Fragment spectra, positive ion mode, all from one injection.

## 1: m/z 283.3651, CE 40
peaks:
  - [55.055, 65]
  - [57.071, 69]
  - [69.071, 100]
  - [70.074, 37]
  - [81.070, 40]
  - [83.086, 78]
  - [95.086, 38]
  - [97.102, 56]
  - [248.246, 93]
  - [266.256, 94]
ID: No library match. No formula scored well. Low-mass fragments fit 83.086 C6H11+, 69.071 C5H9+, 57.071 C4H9+. The spectrum may be mixed. Retention time: 9.9 min.

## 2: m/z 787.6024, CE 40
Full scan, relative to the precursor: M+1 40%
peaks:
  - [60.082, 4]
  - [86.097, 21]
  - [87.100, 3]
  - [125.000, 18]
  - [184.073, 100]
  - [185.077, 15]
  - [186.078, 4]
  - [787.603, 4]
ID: The ion is C44H85NO8P+. Class: Glycerophospholipids. What was isolated is the M+1 isotope of that ion. Retention time: 9.9 min.

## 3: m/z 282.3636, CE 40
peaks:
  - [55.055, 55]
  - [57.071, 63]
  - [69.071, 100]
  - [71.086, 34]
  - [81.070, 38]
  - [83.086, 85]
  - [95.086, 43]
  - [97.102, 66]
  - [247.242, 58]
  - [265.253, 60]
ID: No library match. No formula scored well. Low-mass fragments fit 69.071 C5H9+, 57.071 C4H9+, 55.055 C4H7+. The spectrum may be mixed. Retention time: 9.9 min.

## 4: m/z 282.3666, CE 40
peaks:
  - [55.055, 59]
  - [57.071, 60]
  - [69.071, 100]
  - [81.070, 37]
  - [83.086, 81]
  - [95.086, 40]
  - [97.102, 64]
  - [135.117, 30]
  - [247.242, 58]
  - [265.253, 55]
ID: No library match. No formula scored well. Low-mass fragments fit 69.071 C5H9+, 57.071 C4H9+, 55.055 C4H7+. The spectrum may be mixed. Retention time: 9.9 min.

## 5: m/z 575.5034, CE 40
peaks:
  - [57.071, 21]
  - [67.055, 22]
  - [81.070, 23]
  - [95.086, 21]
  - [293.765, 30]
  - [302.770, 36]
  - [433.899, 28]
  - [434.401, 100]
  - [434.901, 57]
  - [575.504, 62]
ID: The ion is C37H67O4+. A better scan would help confirm this. Much of the strong signal is not assigned to this ion. The spectrum may be mixed. Retention time: 9.9 min.

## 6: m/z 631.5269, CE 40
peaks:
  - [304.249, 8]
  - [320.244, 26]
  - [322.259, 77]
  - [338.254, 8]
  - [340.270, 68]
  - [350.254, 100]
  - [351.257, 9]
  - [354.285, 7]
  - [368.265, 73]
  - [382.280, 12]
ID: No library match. Tentative formulas, best first: C35H71N2O7+ 0.16. The spectrum may be mixed. Retention time: 9.9 min.

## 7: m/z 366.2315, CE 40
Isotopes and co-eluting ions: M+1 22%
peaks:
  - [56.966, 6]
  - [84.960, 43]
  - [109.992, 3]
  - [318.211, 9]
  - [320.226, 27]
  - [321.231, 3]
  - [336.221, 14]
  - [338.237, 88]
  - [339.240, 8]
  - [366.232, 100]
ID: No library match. No formula scored well. Precursor loses CO to 338.237, CH2O to 336.221, CH2O2 to 320.226. Retention time: 9.9 min.

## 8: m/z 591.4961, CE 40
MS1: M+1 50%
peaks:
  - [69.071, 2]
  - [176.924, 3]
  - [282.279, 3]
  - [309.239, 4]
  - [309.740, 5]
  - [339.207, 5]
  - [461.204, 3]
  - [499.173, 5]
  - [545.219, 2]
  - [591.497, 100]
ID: Ion formula probably C35H68NaO5+. This spectrum alone may not be enough to confirm it. Retention time: 9.9 min.

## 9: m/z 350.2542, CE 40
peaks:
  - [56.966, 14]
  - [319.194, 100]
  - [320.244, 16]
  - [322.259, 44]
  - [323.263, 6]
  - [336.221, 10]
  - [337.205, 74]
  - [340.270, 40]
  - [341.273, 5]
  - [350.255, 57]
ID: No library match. No formula scored well. Precursor loses CO to 322.259, CH2O to 320.244. Retention time: 9.9 min.

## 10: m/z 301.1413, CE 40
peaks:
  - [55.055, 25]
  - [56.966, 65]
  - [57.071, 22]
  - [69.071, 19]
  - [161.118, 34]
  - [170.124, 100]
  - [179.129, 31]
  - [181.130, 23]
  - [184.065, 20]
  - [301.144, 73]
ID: The ion is C16H22NaO4+. A better scan would help confirm this. The spectrum may be mixed. Retention time: 9.9 min.

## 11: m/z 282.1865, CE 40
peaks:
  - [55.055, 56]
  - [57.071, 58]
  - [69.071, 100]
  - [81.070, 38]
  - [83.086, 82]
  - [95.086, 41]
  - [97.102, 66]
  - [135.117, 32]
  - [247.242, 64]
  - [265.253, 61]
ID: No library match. No formula scored well. Low-mass fragments fit 97.102 C7H13+, 83.086 C6H11+, 69.071 C5H9+. The spectrum may be mixed. Retention time: 9.9 min.

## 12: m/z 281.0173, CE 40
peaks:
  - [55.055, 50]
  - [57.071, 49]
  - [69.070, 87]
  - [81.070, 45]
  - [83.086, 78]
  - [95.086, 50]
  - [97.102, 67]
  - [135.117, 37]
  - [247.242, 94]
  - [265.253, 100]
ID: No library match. No formula scored well. Low-mass fragments fit 69.070 C5H9+, 57.071 C4H9+, 55.055 C4H7+. Retention time: 9.9 min.

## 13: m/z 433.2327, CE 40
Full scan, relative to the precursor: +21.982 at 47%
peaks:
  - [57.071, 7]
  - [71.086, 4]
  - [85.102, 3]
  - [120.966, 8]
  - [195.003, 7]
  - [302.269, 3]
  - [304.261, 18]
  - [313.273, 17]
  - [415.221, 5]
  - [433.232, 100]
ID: Peaks explained: 195.003 C3H9NaO6P+, 85.102 C6H13+, 71.086 C5H11+, 57.071 C4H9+. Probably LPA 16:0, C19H39O7P, as [M+Na]+. Retention time: 9.9 min.

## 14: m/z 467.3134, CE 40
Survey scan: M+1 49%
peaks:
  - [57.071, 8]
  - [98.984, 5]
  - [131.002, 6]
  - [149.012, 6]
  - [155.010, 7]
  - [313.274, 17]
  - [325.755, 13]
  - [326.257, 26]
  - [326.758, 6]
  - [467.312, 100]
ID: Ion formula probably C28H44NaO4+. This ion alone may not settle the call. Retention time: 9.9 min.

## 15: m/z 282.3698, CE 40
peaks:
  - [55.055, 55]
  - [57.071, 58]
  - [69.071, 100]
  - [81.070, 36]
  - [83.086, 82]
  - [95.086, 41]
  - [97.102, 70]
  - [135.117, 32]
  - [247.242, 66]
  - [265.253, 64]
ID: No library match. No formula scored well. Low-mass fragments fit 69.071 C5H9+, 57.071 C4H9+, 55.055 C4H7+. The spectrum may be mixed. Retention time: 9.9 min.

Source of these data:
Species: Triticum aestivum
Instrument: Thermo Q Exactive HF-X Orbitrap
Extract: 80% methanol
Material: grain
Method: positive polarity, C18
Strain: Zhoumai 22
Sample: chromatography: Reversed phase; Thermo Hypersil GOLD C18 (100 x 2.1mm, 1.9um); cultivar: ZM22
Data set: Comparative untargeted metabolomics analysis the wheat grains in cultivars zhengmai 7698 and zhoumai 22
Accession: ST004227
